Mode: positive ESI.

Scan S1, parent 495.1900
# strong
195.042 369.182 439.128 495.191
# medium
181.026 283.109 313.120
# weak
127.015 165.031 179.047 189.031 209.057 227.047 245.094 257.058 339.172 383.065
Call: Mass differences fit C4H8 to 439.128. Tentative formulas, best first: C21H37O9P2+ 0.85. The first would be C21H36O9P2 as [M+H]+. Assuming C21H37O9P2+: fragments: 439.128 C17H29O9P2+, 383.065 C13H21O9P2+, 369.182 C19H30O5P+, 313.120 C15H22O5P+, 283.109 C14H20O4P+, 195.042 C6H12O5P+, 181.026 C5H10O5P+, 179.047 C6H12O4P+, 165.031 C5H10O4P+. Observed at 4.4 min.

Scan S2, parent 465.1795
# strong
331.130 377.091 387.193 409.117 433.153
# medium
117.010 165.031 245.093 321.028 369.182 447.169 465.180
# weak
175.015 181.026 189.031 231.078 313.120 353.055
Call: Mass differences fit CH4O to 433.153, C4H8 to 409.117. Tentative formulas, best first: C20H35O8P2+ 0.64. The first would be C20H34O8P2 as [M+H]+. Assuming C20H35O8P2+: main product ions: 447.169 C20H33O7P2+, 433.153 C19H31O7P2+, 409.117 C16H27O8P2+, 377.091 C15H23O7P2+, 369.182 C19H30O5P+, 321.028 C11H15O7P2+, 313.120 C15H22O5P+, 245.093 C11H18O4P+, 189.031 C7H10O4P+, 181.026 C5H10O5P+, 165.031 C5H10O4P+. Observed at 4.5 min.

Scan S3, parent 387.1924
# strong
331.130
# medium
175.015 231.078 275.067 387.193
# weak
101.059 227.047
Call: Mass differences fit C4H8 to 331.130. Tentative formulas, best first: C19H32O6P+ 0.55; C24H28NaO3+ 0.09. Assuming C19H32O6P+: fragments: 331.130 C15H24O6P+, 275.067 C11H16O6P+, 231.078 C10H16O4P+, 175.015 C6H8O4P+. Observed at 4.5 min.

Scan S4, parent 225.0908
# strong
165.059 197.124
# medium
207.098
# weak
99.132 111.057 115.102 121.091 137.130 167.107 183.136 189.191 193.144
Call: Composition C15H13O2+; not identified further. This scan alone may not settle the call. Some main peaks are unassigned, so the spectrum may be mixed. Observed at 4.5 min.

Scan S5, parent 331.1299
# strong
175.015 [C6H8O4P+] 331.130 [C15H24O6P+ precursor]
# medium
101.059 [C5H9O2+] 227.047 [C10H12O4P+] 231.078 [C10H16O4P+] 275.068 [C11H16O6P+ (loss of C4H8)]
# weak
181.026
Call: Best ion formula, uncertain: C15H24O6P+. Observed at 4.5 min.
Ranked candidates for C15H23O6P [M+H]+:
CCCCOP(=O)(OCC1(CO)COC1)Oc1ccccc1 (in silico): 15%
none of these: 85%

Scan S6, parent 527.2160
# strong
127.015 [C2H8O4P+] 189.031 [C7H10O4P+] 227.068 [C7H16O6P+] 241.062 [C11H14O4P+] 245.093 [C11H18O4P+] 401.208 [C20H34O6P+]
# medium
101.059 [C5H9O2+] 179.047 [C6H12O4P+] 197.057 [C6H14O5P+]
# weak
297.125 301.156 313.156 315.135 345.145 371.197 527.213 [C22H41O10P2+ precursor]
Call: Ion C22H41O10P2+, likely [M+H]+ of C22H40O10P2; structure open. Observed at 4.6 min.
Ranked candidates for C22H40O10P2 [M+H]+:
COP(=O)(OC)OCC(CO)(CO)COP(=O)(OC)Oc1ccc(C(C)(C)C)cc1C(C)(C)C (in silico): 14%
none of these: 86%

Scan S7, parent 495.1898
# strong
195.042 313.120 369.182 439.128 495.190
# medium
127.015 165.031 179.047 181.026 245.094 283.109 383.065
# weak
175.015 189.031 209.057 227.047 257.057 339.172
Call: Mass differences fit C4H8 to 439.128. Tentative formulas, best first: C21H37O9P2+ 0.84. The first would be C21H36O9P2 as [M+H]+. Assuming C21H37O9P2+: fragments: 439.128 C17H29O9P2+, 383.065 C13H21O9P2+, 369.182 C19H30O5P+, 313.120 C15H22O5P+, 283.109 C14H20O4P+, 245.094 C11H18O4P+, 209.057 C7H14O5P+, 195.042 C6H12O5P+, 181.026 C5H10O5P+, 179.047 C6H12O4P+, 165.031 C5H10O4P+, 127.015 C2H8O4P+. Observed at 4.6 min.

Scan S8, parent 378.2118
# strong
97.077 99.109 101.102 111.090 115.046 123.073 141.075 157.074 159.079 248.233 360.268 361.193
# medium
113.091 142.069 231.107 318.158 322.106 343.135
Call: Best ion formula, uncertain: C17H32NO8+. This scan alone may not settle the call. Some main peaks are unassigned, so the spectrum may be mixed. Observed at 4.6 min.

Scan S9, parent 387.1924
# strong
331.130 [C18H15N6O+ (loss of C4H8)]
# medium
175.015 231.078 275.067 387.193 [C22H23N6O+ precursor]
# weak
101.059 227.046
Call: Best ion formula, uncertain: C22H23N6O+. May be an in-source fragment. Observed at 4.6 min.

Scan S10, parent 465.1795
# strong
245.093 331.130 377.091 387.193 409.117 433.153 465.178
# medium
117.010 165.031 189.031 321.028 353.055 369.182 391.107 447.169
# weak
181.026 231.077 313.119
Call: Mass differences fit CH4O to 433.153, C4H8 to 409.117. Tentative formulas, best first: C20H35O8P2+ 0.60. The first would be C20H34O8P2 as [M+H]+. Assuming C20H35O8P2+: fragments: 447.169 C20H33O7P2+, 433.153 C19H31O7P2+, 409.117 C16H27O8P2+, 391.107 C16H25O7P2+, 377.091 C15H23O7P2+, 369.182 C19H30O5P+, 353.055 C12H19O8P2+, 321.028 C11H15O7P2+, 313.119 C15H22O5P+, 245.093 C11H18O4P+, 189.031 C7H10O4P+, 181.026 C5H10O5P+, 165.031 C5H10O4P+. Observed at 4.7 min.

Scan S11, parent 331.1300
# strong
175.015 [C6H8O4P+] 331.130 [C15H24O6P+ precursor]
# medium
101.059 [C5H9O2+] 227.047 [C10H12O4P+] 231.078 [C10H16O4P+] 275.067 [C11H16O6P+ (loss of C4H8)]
# weak
181.026 283.109
Call: Best ion formula, uncertain: C15H24O6P+. Observed at 4.7 min.
Ranked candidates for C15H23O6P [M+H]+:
CCCCOP(=O)(OCC1(CO)COC1)Oc1ccccc1 (in silico): 15%
none of these: 85%

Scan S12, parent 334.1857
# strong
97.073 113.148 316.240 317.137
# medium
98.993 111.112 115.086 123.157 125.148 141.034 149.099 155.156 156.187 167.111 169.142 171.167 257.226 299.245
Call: Composition C15H28NO7+; not identified further. This scan alone may not settle the call. Some main peaks are unassigned, so the spectrum may be mixed. Observed at 4.8 min.

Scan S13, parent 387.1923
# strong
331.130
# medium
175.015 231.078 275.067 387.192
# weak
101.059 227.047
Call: Mass differences fit C4H8 to 331.130. Tentative formulas, best first: C19H32O6P+ 0.56; C24H28NaO3+ 0.09. Assuming C19H32O6P+: fragment formulas: 331.130 C15H24O6P+, 275.067 C11H16O6P+, 231.078 C10H16O4P+, 175.015 C6H8O4P+. Observed at 4.8 min.

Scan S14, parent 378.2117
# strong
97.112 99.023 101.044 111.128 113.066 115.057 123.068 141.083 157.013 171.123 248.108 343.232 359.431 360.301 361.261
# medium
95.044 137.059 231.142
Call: Best ion formula, uncertain: C17H32NO8+. This scan alone may not settle the call. Some main peaks are unassigned, so the spectrum may be mixed. Observed at 4.8 min.

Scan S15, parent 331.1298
# strong
175.015 [C6H8O4P+] 331.130 [C15H24O6P+ precursor]
# medium
101.059 [C5H9O2+] 227.047 [C10H12O4P+] 231.078 [C10H16O4P+] 275.068 [C11H16O6P+ (loss of C4H8)]
# weak
181.026
Call: Best ion formula, uncertain: C15H24O6P+. Observed at 4.8 min.
Ranked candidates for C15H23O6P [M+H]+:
CCCCOP(=O)(OCC1(CO)COC1)Oc1ccccc1 (in silico): 15%
none of these: 85%

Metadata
Source: Homo sapiens
MS platform: LTQ Velos ETD
Study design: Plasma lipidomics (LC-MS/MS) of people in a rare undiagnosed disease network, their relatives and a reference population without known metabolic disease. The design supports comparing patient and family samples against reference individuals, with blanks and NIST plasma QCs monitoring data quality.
Method: LC-MS/MS lipidomics positive mode
Clinical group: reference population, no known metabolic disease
Material: blood plasma
Study: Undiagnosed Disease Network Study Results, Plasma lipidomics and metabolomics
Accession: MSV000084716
